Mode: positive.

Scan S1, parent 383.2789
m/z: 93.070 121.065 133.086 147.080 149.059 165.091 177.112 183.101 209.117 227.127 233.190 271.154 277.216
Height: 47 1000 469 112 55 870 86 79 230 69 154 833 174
ann: [C7H9+] [C8H9O+] - [C10H11O+] [C9H9O2+] [C10H13O2+] - [C10H15O3+] [C12H17O3+] [C12H19O4+] [C16H25O+] [C14H23O5+] [C18H29O2+]
Likely Triton X-45(n=4), CC(C)(C)CC(C)(C)c1ccc(OCCOCCOCCOCCO)cc1 (C22H38O5, [M+H]+). (p = 0.75). Retention time: 925 s.
Candidates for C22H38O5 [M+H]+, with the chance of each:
- Triton X-45(n=4), CC(C)(C)CC(C)(C)c1ccc(OCCOCCOCCOCCO)cc1: 0.75
- none of these: 0.25

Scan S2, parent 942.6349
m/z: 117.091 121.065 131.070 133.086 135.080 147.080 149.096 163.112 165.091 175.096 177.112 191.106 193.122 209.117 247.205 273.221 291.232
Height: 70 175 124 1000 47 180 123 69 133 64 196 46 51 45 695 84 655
ann: [C6H13O2+] [C8H9O+] [C6H11O3+] [C6H13O3+] [C9H11O+] [C10H11O+] [C10H13O+] [C11H15O+] [C10H13O2+] [C8H15O4+] [C8H17O4+] [C12H15O2+] [C12H17O2+] [C12H17O3+] [C17H27O+] [C19H29O+] [C19H31O2+]
[M+NH4]+ of C47H88O17; a weak lead is CCCCCCCCCc1ccc(OCCOCCOCCOCCOCCOCCOCCOCCOCCOCCOCCOCCOCCOCCOCCOCCO)cc1 or something close to it. (p = 0.51). Retention time: 922 s.
Candidates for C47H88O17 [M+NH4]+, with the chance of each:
- CCCCCCCCCc1ccc(OCCOCCOCCOCCOCCOCCOCCOCCOCCOCCOCCOCCOCCOCCOCCOCCO)cc1: 0.19
- CCCCCC(C)(CC)c1ccc(OCCOCCOCCOCCOCCOCCOCCOCCOCCOCCOCCOCCOCCOCCOCCOCCO)cc1: 0.05
- CCCCCCC(C)(C)c1ccc(OCCOCCOCCOCCOCCOCCOCCOCCOCCOCCOCCOCCOCCOCCOCCOCCO)cc1: 0.04
- CCCC(C)(CC(C)C)c1ccc(OCCOCCOCCOCCOCCOCCOCCOCCOCCOCCOCCOCCOCCOCCOCCOCCO)cc1: 0.03
- none of these: 0.69

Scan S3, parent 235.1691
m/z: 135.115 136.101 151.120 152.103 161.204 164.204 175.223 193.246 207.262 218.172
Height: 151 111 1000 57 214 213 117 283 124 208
Ion formula C15H23O2+; adduct and structure open. This scan alone may not settle the call. Some main peaks are unassigned, so the spectrum may be mixed. Retention time: 937 s.

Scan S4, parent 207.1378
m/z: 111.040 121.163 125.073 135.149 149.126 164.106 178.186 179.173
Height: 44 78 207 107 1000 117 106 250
Best ion formula, uncertain: C13H19O2+. This scan alone may not settle the call. Some main peaks are unassigned, so the spectrum may be mixed. Retention time: 938 s.

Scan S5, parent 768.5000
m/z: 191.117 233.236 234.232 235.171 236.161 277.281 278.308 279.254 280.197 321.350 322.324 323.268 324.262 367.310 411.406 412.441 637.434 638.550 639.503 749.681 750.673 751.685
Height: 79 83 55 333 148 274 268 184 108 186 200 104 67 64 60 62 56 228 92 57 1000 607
Best ion formula, uncertain: C38H72NO14+. The selected precursor is its M+2 isotope peak. Retention time: 925 s.

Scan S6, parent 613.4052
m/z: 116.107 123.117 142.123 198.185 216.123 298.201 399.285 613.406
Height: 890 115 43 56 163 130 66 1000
ann: [C6H14NO+] [C9H15+] [C8H16NO+] [C12H24NO+] [C10H18NO4+] [C16H28NO4+] [C21H39N2O5+] [precursor]
C32H57N2O9+; most likely C32H56N2O9 as [M+H]+. No structure assigned. (p = 0.76). Retention time: 927 s.

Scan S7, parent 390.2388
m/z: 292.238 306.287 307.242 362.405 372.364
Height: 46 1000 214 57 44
Best ion formula, uncertain: C21H32N3O4+. This scan alone may not settle the call. Some main peaks are unassigned, so the spectrum may be mixed. Retention time: 917 s.

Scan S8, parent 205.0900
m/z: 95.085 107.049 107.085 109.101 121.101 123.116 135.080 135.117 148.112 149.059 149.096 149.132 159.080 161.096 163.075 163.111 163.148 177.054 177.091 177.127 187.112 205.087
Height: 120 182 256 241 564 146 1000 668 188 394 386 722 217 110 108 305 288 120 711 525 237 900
By mass alone: 123.116 C9H15+, 109.101 C8H13+, 95.085 C7H11+. Formula: undetermined. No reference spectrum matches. Retention time: 942 s.

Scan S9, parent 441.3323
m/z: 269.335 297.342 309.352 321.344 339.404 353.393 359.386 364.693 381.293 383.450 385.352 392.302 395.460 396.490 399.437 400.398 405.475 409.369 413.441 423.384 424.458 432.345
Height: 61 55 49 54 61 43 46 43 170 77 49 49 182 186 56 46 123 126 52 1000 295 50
Best ion formula, uncertain: C24H45N2O5+. This ion alone may not settle the call. Some main peaks are unassigned, so the spectrum may be mixed. Retention time: 933 s.

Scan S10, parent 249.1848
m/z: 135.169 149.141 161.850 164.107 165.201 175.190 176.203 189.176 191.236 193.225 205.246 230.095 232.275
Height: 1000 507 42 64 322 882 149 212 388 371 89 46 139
Ion formula C16H25O2+; adduct and structure open. This scan alone may not settle the call. Some main peaks are unassigned, so the spectrum may be mixed. Retention time: 920 s.

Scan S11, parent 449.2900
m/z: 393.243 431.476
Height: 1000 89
Ranked ion formulas (unconfirmed): C26H41O6+ (44% of fragment height). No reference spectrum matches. Retention time: 914 s.

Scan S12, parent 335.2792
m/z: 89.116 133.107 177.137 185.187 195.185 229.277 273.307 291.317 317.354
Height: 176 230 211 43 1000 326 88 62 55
Ion formula C18H39O5+; adduct and structure open. This scan alone may not settle the call. Some main peaks are unassigned, so the spectrum may be mixed. Retention time: 918 s.

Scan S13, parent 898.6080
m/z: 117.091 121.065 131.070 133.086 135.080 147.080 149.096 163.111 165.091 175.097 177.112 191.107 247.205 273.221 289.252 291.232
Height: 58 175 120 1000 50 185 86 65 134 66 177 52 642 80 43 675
ann: [C6H13O2+] [C8H9O+] [C6H11O3+] [C6H13O3+] [C9H11O+] [C10H11O+] [C10H13O+] [C11H15O+] [C10H13O2+] [C8H15O4+] [C8H17O4+] [C12H15O2+] [C17H27O+] [C19H29O+] [C20H33O+] [C19H31O2+]
[M+NH4]+ of C45H84O16; a weak lead is CCCCCCCCCc1ccc(OCCOCCOCCOCCOCCOCCOCCOCCOCCOCCOCCOCCOCCOCCOCCO)cc1 or something close to it. (p = 0.52). Retention time: 931 s.
Candidates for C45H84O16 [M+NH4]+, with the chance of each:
- CCCCCCCCCc1ccc(OCCOCCOCCOCCOCCOCCOCCOCCOCCOCCOCCOCCOCCOCCOCCO)cc1: 0.25
- CCCCCC(C)(CC)c1ccc(OCCOCCOCCOCCOCCOCCOCCOCCOCCOCCOCCOCCOCCOCCOCCO)cc1: 0.04
- none of these: 0.71

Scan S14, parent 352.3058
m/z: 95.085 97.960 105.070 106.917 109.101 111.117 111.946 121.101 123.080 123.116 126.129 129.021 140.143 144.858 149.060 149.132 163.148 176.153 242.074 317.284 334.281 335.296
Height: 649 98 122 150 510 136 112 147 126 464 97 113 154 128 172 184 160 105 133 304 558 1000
By mass alone: 149.132 C11H17+, 140.143 C9H18N+, 123.116 C9H15+, 121.101 C9H13+, 111.117 C8H15+, 109.101 C8H13+, 105.070 C8H9+, 95.085 C7H11+. Formula: undetermined. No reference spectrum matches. Retention time: 918 s.

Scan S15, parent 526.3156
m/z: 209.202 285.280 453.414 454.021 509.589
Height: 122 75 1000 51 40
Ion formula C31H44NO6+; adduct and structure open. This scan alone may not settle the call. Some main peaks are unassigned, so the spectrum may be mixed. Retention time: 924 s.

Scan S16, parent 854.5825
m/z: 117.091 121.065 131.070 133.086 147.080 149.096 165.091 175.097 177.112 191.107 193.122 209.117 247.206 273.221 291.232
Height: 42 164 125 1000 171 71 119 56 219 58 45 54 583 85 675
ann: [C6H13O2+] [C8H9O+] [C6H11O3+] [C6H13O3+] [C10H11O+] [C10H13O+] [C10H13O2+] [C8H15O4+] [C8H17O4+] [C12H15O2+] [C12H17O2+] [C12H17O3+] [C17H27O+] [C19H29O+] [C19H31O2+]
[M+NH4]+ of C43H80O15; a weak lead is CCCCCCCCCc1ccc(OCCOCCOCCOCCOCCOCCOCCOCCOCCOCCOCCOCCOCCOCCO)cc1 or something close to it. (p = 0.52). Retention time: 944 s.
Candidates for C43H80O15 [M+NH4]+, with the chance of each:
- CCCCCCCCCc1ccc(OCCOCCOCCOCCOCCOCCOCCOCCOCCOCCOCCOCCOCCOCCO)cc1: 0.23
- CCC(C)CCC(CC)c1ccc(OCCOCCOCCOCCOCCOCCOCCOCCOCCOCCOCCOCCOCCOCCO)cc1: 0.04
- CCCCCCC(C)(C)c1ccc(OCCOCCOCCOCCOCCOCCOCCOCCOCCOCCOCCOCCOCCOCCO)cc1: 0.03
- none of these: 0.70

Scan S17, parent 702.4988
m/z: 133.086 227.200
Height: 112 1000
ann: [C6H13O3+] [C14H27O2+]
Likely CCCCCCCCCCCC(=O)OCCOCCOCCOCCOCCOCCOCCOCCOCCOCCOCCO or a close isomer (C34H68O13, [M+NH4]+). Likely class: Fatty Acyls. (p = 0.75). Retention time: 922 s.
Candidates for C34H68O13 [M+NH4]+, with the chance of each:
- CCCCCCCCCCCC(=O)OCCOCCOCCOCCOCCOCCOCCOCCOCCOCCOCCO: 0.75
- none of these: 0.25

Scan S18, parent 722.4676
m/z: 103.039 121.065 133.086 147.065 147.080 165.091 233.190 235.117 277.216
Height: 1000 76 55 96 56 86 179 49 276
ann: [C4H7O3+] [C8H9O+] [C6H13O3+] [C6H11O4+] [C10H11O+] [C10H13O2+] [C16H25O+] [C10H19O6+] [C18H29O2+]
Tentatively CC(C)(C)CC(C)(C)c1ccc(OCCOCCOCCOCCOCCOCCOCCOCCOCCOCCOCC(=O)O)cc1 (C36H64O13, [M+NH4]+). (p = 0.54). Retention time: 926 s.
Candidates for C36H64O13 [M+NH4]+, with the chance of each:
- CC(C)(C)CC(C)(C)c1ccc(OCCOCCOCCOCCOCCOCCOCCOCCOCCOCCOCC(=O)O)cc1: 0.54
- CCCCCCCCc1ccc(OCCOCCOCCOCCOCCOCCOCCOCCOCCOCCOCC(=O)O)cc1: 0.14
- none of these: 0.32

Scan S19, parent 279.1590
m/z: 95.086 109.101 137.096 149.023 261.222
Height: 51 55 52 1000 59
ann: [C7H11+] [C8H13+] [C9H13O+] [C8H5O3+] -
C16H23O4+; most likely C16H22O4 as [M+H]+. No structure assigned. Likely class: Benzene and substituted derivatives. (p = 0.95). Retention time: 930 s.
Candidates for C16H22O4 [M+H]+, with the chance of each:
- Dibutyl phthalate, CCCCOC(=O)c1ccccc1C(=O)OCCCC: 0.30
- Diisobutyl phthalate, CC(C)COC(=O)c1ccccc1C(=O)OCC(C)C: 0.07
- MEHP, CCCCC(CC)COC(=O)c1ccccc1C(=O)O: 0.05
- none of these: 0.58

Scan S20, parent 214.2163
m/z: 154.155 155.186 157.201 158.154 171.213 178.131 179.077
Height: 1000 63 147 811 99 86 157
Mass differences fit C4H8 to 158.154. By mass alone: 158.154 C9H20NO+. Formula: undetermined. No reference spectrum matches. Retention time: 933 s.

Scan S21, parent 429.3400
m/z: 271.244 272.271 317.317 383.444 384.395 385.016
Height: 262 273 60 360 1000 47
Best ion formula, uncertain: C24H46NO5+. The selected precursor is its M+1 isotope peak. Retention time: 928 s.

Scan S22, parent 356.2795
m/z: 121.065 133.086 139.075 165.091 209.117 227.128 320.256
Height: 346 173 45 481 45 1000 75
ann: [C8H9O+] - [C8H11O2+] [C10H13O2+] - [C12H19O4+] -
Tentatively CC(C)(C)CC(C)(C)c1ccc(OCCOCCOCCO)cc1 (C20H34O4, [M+NH4]+). Likely class: Benzene and substituted derivatives. (p = 0.65). Retention time: 940 s.
Candidates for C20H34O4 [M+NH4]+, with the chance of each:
- CC(C)(C)CC(C)(C)c1ccc(OCCOCCOCCO)cc1: 0.65
- CCCCCC(C)(C)c1ccc(OCCOCCOCCO)cc1: 0.06
- none of these: 0.29

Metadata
Sample origin: Homo sapiens
MS platform: LTQ Orbitrap Velos
Method: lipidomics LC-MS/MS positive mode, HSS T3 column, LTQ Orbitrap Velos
Time: 48 h
Material: primary human airway epithelial cells
Treatment: mock infection
Dataset: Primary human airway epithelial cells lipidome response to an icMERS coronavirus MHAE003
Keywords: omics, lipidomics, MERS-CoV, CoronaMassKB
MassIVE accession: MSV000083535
